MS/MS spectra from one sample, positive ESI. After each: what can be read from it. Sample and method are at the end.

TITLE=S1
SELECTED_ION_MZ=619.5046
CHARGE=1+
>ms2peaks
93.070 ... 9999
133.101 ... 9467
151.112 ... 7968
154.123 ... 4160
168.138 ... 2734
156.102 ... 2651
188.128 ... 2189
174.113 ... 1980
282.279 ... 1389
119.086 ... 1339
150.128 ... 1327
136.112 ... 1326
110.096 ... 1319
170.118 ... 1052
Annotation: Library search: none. Candidate ion formulas, none certain: C37H67N2O5+ (score 0.76, explains 100%). If C37H67N2O5+: assigned ions: 282.279 C18H36NO+, 188.128 C9H18NO3+, 174.113 C8H16NO3+, 170.118 C9H16NO2+, 168.138 C10H18NO+, 156.102 C8H14NO2+, 154.123 C9H16NO+, 151.112 C10H15O+, 150.128 C10H16N+, 136.112 C9H14N+, 133.101 C10H13+, 119.086 C9H11+, 110.096 C7H12N+, 93.070 C7H9+. Retention time: 697 s.

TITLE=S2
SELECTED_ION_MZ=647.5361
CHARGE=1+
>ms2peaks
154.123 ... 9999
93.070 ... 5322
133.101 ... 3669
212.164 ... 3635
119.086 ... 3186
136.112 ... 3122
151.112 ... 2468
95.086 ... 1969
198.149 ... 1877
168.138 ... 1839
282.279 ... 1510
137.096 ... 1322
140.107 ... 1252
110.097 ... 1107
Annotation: Ion formula probably C39H71N2O5+. Confidence 0.60. Retention time: 698 s.
Fragment ions: m/z 93.070 C7H9+; m/z 95.086 C7H11+; m/z 110.097 C7H12N+; m/z 119.086 C9H11+; m/z 133.101 C10H13+; m/z 136.112 C9H14N+; m/z 137.096 C9H13O+; m/z 140.107 C8H14NO+; m/z 151.112 C10H15O+; m/z 154.123 C9H16NO+; m/z 168.138 C10H18NO+; m/z 198.149 C11H20NO2+; m/z 212.164 C12H22NO2+; m/z 282.279 C18H36NO+

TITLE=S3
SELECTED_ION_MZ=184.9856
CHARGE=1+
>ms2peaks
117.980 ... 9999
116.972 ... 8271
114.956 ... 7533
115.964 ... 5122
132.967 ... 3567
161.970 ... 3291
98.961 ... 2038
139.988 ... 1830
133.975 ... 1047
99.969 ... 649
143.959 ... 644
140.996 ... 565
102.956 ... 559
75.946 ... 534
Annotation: Reads as inorganic or metal-containing ion. Confidence 0.80. Retention time: 699 s.

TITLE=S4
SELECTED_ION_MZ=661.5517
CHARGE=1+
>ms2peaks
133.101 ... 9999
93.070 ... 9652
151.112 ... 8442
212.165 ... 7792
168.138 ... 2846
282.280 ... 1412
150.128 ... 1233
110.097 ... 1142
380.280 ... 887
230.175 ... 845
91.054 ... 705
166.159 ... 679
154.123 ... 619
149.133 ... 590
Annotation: Ion formula probably C40H73N2O5+. Confidence 0.83. Retention time: 699 s.
Fragment ions: m/z 91.054 C7H7+; m/z 93.070 C7H9+; m/z 110.097 C7H12N+; m/z 133.101 C10H13+; m/z 149.133 C11H17+; m/z 150.128 C10H16N+; m/z 151.112 C10H15O+; m/z 154.123 C9H16NO+; m/z 166.159 C11H20N+; m/z 168.138 C10H18NO+; m/z 212.165 C12H22NO2+; m/z 230.175 C12H24NO3+; m/z 282.280 C18H36NO+; m/z 380.280 C22H38NO4+

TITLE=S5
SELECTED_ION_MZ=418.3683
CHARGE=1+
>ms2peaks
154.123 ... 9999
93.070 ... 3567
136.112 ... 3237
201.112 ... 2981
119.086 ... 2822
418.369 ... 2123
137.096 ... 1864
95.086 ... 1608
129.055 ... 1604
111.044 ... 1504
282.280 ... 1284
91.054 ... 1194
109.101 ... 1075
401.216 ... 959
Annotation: Ion formula probably C27H48NO2+. Confidence 0.60. Retention time: 700 s.
Fragment ions: m/z 91.054 C7H7+; m/z 93.070 C7H9+; m/z 95.086 C7H11+; m/z 109.101 C8H13+; m/z 111.044 C6H7O2+; m/z 119.086 C9H11+; m/z 136.112 C9H14N+; m/z 137.096 C9H13O+; m/z 154.123 C9H16NO+; m/z 282.280 C18H36NO+; m/z 418.369 precursor

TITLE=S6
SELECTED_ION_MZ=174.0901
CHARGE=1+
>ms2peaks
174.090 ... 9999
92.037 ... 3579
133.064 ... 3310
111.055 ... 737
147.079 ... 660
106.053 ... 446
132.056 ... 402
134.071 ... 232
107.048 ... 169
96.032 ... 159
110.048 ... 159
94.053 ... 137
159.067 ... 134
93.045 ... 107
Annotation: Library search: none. Formula: undetermined. Mass differences fit HCN to 147.079. Small ions: 134.071 C7H8N3+, 132.056 C7H6N3+. Retention time: 702 s.

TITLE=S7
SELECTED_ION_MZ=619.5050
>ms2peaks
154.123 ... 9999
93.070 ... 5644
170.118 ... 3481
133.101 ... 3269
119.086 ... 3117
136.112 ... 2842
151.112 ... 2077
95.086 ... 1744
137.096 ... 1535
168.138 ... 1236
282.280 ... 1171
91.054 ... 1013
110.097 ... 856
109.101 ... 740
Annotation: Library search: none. Candidate ion formulas, none certain: C37H67N2O5+ (score 0.63, explains 100%). If C37H67N2O5+: peaks explained: 282.280 C18H36NO+, 170.118 C9H16NO2+, 168.138 C10H18NO+, 154.123 C9H16NO+, 151.112 C10H15O+, 137.096 C9H13O+, 136.112 C9H14N+, 133.101 C10H13+, 119.086 C9H11+, 110.097 C7H12N+, 109.101 C8H13+, 95.086 C7H11+, 93.070 C7H9+, 91.054 C7H7+. Retention time: 702 s.

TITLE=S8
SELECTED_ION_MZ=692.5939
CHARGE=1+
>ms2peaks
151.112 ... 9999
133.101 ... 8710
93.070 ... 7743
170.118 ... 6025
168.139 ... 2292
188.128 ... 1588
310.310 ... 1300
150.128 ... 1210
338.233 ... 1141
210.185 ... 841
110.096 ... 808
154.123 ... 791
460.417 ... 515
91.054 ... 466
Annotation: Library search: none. Candidate ion formulas, none certain: C41H78N3O5+ (score 0.43, explains 97%). Small ions: 170.118 C9H16NO2+, 168.139 C10H18NO+, 154.123 C9H16NO+, 151.112 C10H15O+, 150.128 C10H16N+, 133.101 C10H13+, 110.096 C7H12N+, 93.070 C7H9+. Retention time: 703 s.

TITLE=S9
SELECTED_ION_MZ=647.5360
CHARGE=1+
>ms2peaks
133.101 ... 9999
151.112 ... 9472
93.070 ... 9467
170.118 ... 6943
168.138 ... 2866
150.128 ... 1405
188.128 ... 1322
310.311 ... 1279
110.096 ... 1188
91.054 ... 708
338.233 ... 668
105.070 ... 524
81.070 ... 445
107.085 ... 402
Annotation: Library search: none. Candidate ion formulas, none certain: C39H71N2O5+ (score 0.78, explains 98%). If C39H71N2O5+: fragments: 338.233 C19H32NO4+, 310.311 C20H40NO+, 188.128 C9H18NO3+, 170.118 C9H16NO2+, 168.138 C10H18NO+, 151.112 C10H15O+, 150.128 C10H16N+, 133.101 C10H13+, 110.096 C7H12N+, 107.085 C8H11+, 105.070 C8H9+, 93.070 C7H9+, 91.054 C7H7+, 81.070 C6H9+. Retention time: 703 s.

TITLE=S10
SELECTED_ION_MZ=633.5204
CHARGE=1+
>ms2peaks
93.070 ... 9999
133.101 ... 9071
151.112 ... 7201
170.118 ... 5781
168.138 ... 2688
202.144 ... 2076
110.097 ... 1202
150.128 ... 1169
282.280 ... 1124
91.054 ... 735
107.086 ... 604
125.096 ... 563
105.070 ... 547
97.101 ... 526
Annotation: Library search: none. Candidate ion formulas, none certain: C38H69N2O5+ (score 0.74, explains 100%). If C38H69N2O5+: assigned ions: 282.280 C18H36NO+, 202.144 C10H20NO3+, 170.118 C9H16NO2+, 168.138 C10H18NO+, 151.112 C10H15O+, 150.128 C10H16N+, 133.101 C10H13+, 125.096 C8H13O+, 110.097 C7H12N+, 107.086 C8H11+, 105.070 C8H9+, 97.101 C7H13+, 93.070 C7H9+, 91.054 C7H7+. Retention time: 704 s.

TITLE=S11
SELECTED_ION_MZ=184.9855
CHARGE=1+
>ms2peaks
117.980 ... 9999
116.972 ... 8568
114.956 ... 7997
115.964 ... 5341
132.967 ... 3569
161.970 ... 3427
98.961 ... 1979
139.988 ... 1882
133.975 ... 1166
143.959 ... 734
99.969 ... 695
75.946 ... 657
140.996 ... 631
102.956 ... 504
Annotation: Reads as inorganic or metal-containing ion. Confidence 0.80. Retention time: 705 s.

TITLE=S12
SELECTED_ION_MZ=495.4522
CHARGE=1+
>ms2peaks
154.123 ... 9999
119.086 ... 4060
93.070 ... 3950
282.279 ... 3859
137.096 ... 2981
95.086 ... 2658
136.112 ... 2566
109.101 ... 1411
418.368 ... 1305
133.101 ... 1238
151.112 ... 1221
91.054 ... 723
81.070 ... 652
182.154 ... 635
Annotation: Ion formula probably C30H59N2O3+. Another ion of the same compound would help confirm this. Confidence 0.83. Retention time: 708 s.
Fragment ions: m/z 81.070 C6H9+; m/z 91.054 C7H7+; m/z 93.070 C7H9+; m/z 95.086 C7H11+; m/z 109.101 C8H13+; m/z 119.086 C9H11+; m/z 133.101 C10H13+; m/z 136.112 C9H14N+; m/z 137.096 C9H13O+; m/z 151.112 C10H15O+; m/z 154.123 C9H16NO+; m/z 182.154 C11H20NO+; m/z 282.279 C18H36NO+; m/z 418.368 C27H48NO2+ loss of C3H11NO

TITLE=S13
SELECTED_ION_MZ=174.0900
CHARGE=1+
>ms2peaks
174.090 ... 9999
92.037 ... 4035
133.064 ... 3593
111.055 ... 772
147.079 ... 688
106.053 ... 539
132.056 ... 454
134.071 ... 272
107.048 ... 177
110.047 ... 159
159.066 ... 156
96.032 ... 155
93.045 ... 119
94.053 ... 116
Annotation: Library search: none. Formula: undetermined. Mass differences fit HCN to 147.079. Small ions: 134.071 C7H8N3+, 132.056 C7H6N3+. Retention time: 708 s.

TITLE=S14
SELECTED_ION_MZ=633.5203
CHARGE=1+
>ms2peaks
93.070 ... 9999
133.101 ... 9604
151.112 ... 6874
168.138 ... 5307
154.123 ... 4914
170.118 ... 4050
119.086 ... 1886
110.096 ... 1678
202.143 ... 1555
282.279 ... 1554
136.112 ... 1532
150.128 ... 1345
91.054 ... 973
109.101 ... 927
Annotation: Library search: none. Candidate ion formulas, none certain: C38H69N2O5+ (score 0.75, explains 100%). If C38H69N2O5+: fragment formulas: 282.279 C18H36NO+, 202.143 C10H20NO3+, 170.118 C9H16NO2+, 168.138 C10H18NO+, 154.123 C9H16NO+, 151.112 C10H15O+, 150.128 C10H16N+, 136.112 C9H14N+, 133.101 C10H13+, 119.086 C9H11+, 110.096 C7H12N+, 109.101 C8H13+, 93.070 C7H9+, 91.054 C7H7+. Retention time: 710 s.

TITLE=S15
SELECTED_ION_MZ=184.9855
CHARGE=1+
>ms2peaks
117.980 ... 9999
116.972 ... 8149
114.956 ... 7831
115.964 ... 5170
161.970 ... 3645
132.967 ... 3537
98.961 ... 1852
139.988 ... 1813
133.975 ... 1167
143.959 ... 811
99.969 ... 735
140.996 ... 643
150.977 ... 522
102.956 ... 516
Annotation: Reads as inorganic or metal-containing ion. Confidence 0.80. Retention time: 711 s.

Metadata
Source given for the study: environmental samples
Instrument: Q Exactive
Study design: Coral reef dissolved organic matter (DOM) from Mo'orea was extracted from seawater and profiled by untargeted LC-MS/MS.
Method: Q Exactive LC-MS/MS, PPL extract
Material: seawater DOM (PPL extract)
Setting: coral reef, Mo'orea
Study: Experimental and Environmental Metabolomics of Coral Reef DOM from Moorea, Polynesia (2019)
